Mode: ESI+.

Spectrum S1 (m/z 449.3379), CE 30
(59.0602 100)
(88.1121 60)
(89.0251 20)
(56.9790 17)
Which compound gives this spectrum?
Best ion formula, uncertain: C26H45N2O4+. A better scan would help confirm this. It comes off at 1127 s.

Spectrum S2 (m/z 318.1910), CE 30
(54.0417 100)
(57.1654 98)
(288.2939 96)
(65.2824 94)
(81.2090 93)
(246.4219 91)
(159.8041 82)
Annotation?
Best ion formula, uncertain: C15H28NO6+. A better scan would help confirm this. Much of the strong signal is not assigned to this ion. It comes off at 1127 s.

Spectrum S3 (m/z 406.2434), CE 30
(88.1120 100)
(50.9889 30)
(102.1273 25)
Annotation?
Best ion formula, uncertain: C19H36NO8+. Another ion of the same compound would help confirm this. It comes off at 1127 s.

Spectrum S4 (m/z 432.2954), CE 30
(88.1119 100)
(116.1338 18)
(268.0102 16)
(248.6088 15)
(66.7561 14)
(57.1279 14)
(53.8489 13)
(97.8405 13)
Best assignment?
Best ion formula, uncertain: C22H42NO7+. A better scan would help confirm this. Much of the strong signal is not assigned to this ion. The spectrum may be mixed. It comes off at 1128 s.

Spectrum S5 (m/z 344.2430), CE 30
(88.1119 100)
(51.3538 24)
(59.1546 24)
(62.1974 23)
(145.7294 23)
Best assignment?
Best ion formula, uncertain: C18H34NO5+. A better scan would help confirm this. The spectrum may be mixed. It comes off at 1128 s.

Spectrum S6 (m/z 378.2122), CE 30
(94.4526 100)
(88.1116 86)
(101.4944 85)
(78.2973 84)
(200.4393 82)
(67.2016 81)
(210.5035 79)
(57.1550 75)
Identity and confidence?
Ion formula C17H32NO8+; adduct and structure open. A better scan would help confirm this. Much of the strong signal is not assigned to this ion. It comes off at 1129 s.

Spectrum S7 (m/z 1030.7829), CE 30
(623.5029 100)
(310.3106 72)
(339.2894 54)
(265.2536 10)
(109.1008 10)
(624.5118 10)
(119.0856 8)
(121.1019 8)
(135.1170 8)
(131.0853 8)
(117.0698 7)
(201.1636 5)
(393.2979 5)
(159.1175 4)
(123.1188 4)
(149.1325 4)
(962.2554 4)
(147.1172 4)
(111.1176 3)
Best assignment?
Fragments: 623.5029 C41H67O4+, 310.3106 C20H40NO+. Likely formula C61H108NO9P ([M+H]+, ion C61H109NO9P+). Class: Glycerophospholipids. It comes off at 1129 s.
Candidates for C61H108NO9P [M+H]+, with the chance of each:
- CCC=CCC=CCC=CCC=CCC=CCCCC(=O)OC(COC(=O)CCCCCCCC=CCCCCCCCC)COP(=O)(O)OCCNC(=O)CCCCCCCCCCCCCCCCC (28%)
- CCC=CCC=CCC=CCC=CCC=CCCCC(=O)OCC(COP(=O)(O)OCCNC(=O)CCCCCCCCCCCCCCCCC)OC(=O)CCCCCCCC=CCCCCCCCC (19%)
- something else (53%)

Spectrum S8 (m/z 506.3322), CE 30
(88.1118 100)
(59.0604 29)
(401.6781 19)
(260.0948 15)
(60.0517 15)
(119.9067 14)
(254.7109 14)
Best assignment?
Small ions: 88.1118 C5H14N+, 59.0604 C2H7N2+. Formula: undetermined. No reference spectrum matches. The spectrum may be mixed. It comes off at 1129 s.

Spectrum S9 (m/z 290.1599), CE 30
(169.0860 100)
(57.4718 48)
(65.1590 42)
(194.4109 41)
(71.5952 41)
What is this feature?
Best ion formula, uncertain: C13H24NO6+. A better scan would help confirm this. The spectrum may be mixed. It comes off at 1129 s.

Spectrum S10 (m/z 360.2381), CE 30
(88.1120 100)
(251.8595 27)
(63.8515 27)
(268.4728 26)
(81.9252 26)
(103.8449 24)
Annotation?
Best ion formula, uncertain: C18H34NO6+. A better scan would help confirm this. Much of the strong signal is not assigned to this ion. The spectrum may be mixed. It comes off at 1129 s.

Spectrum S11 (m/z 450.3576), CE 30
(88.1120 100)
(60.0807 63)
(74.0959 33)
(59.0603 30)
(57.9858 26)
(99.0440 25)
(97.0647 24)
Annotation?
Small ions: 99.0440 C5H7O2+, 97.0647 C6H9O+, 88.1120 C5H14N+, 74.0959 C4H12N+, 60.0807 C3H10N+, 59.0603 C2H7N2+. Formula: undetermined. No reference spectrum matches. The spectrum may be mixed. It comes off at 1130 s.

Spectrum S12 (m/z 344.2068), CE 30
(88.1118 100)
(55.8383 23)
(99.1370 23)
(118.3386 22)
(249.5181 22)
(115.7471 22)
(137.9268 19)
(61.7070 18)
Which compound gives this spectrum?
Best ion formula, uncertain: C17H30NO6+. Another ion of the same compound would help confirm this. Much of the strong signal is not assigned to this ion. The spectrum may be mixed. It comes off at 1130 s.

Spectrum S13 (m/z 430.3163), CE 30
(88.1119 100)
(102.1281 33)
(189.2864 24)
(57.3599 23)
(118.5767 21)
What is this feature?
Assigned ions: 102.1281 C6H16N+, 88.1119 C5H14N+. Best ion formula, uncertain: C23H44NO6+. The spectrum may be mixed. It comes off at 1130 s.

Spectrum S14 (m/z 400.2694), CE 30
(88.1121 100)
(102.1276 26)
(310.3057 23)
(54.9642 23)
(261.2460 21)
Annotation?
Best ion formula, uncertain: C21H38NO6+. Another ion of the same compound would help confirm this. The spectrum may be mixed. It comes off at 1130 s.

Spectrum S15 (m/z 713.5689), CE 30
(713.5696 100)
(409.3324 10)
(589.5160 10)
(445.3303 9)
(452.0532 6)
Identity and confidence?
Ion formula C43H78NaO6+; adduct and structure open. Class: Glycerolipids. Another ion of the same compound would help confirm this. It comes off at 1130 s.

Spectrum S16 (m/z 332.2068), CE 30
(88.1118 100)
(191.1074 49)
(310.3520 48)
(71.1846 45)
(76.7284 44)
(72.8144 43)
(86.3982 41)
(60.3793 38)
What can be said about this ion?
Ion formula C16H30NO6+; adduct and structure open. Another ion of the same compound would help confirm this. Much of the strong signal is not assigned to this ion. The spectrum may be mixed. It comes off at 1131 s.

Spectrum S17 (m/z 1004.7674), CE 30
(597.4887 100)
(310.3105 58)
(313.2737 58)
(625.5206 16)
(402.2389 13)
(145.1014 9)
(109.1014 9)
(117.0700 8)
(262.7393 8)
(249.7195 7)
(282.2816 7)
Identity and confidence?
Assigned ions: 402.2389 C20H37NO5P+, 313.2737 C19H37O3+, 310.3105 C20H40NO+, 145.1014 C11H13+, 117.0700 C9H9+, 109.1014 C8H13+. [M+H]+ of C59H106NO9P; a weak lead is CCC=CCC=CCC=CCC=CCC=CCCCC(=O)OCC(COP(=O)(O)OCCNC(=O)CCCCCCCCCCCCCCCCC)OC(=O)CCCCCCCCCCCCCCC or something close to it. Class: Glycerophospholipids. It comes off at 1131 s.
Candidates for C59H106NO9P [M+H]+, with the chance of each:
- CCC=CCC=CCC=CCC=CCC=CCCCC(=O)OC(COC(=O)CCCCCCCCCCCCCCC)COP(=O)(O)OCCNC(=O)CCCCCCCCCCCCCCCCC (27%)
- CCC=CCC=CCC=CCC=CCC=CCCCC(=O)OCC(COP(=O)(O)OCCNC(=O)CCCCCCCCCCCCCCCCC)OC(=O)CCCCCCCCCCCCCCC (22%)
- something else (51%)

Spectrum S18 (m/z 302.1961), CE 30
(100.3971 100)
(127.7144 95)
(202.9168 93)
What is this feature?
Best ion formula, uncertain: C15H28NO5+. A better scan would help confirm this. Much of the strong signal is not assigned to this ion. It comes off at 1131 s.

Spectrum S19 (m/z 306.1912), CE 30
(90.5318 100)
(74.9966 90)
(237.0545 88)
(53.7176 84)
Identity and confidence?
Best ion formula, uncertain: C14H28NO6+. A better scan would help confirm this. Much of the strong signal is not assigned to this ion. It comes off at 1131 s.

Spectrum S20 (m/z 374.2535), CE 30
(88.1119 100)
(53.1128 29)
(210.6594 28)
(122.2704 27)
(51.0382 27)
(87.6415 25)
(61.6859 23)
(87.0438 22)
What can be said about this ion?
Best ion formula, uncertain: C19H36NO6+. Much of the strong signal is not assigned to this ion. The spectrum may be mixed. It comes off at 1131 s.

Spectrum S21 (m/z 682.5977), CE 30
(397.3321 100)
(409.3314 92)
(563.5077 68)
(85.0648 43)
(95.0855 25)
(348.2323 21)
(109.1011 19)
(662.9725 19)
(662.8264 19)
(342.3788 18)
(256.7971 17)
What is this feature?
Assigned ions: 409.3314 C25H45O4+, 109.1011 C8H13+, 95.0855 C7H11+, 85.0648 C5H9O+. Ion formula C41H80NO6+; adduct and structure open. It comes off at 1131 s.

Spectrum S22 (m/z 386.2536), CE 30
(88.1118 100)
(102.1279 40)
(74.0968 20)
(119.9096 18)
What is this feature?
Fragment formulas: 102.1279 C6H16N+, 88.1118 C5H14N+, 74.0968 C4H12N+. Best ion formula, uncertain: C20H36NO6+. The spectrum may be mixed. It comes off at 1131 s.

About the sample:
Source: Caenorhabditis elegans
MS platform: Thermo Orbitrap ID-X Tribrid
Study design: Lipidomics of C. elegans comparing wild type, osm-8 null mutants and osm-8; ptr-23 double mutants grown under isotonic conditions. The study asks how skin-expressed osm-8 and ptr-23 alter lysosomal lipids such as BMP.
Sample metadata: genotype: osm-8(dr170) mutant; time: day 1 adult; material: whole worms (day 1 adults); method: positive mode lipidomics, C18; medium: NGM plates with OP50, 51 mM NaCl
Study: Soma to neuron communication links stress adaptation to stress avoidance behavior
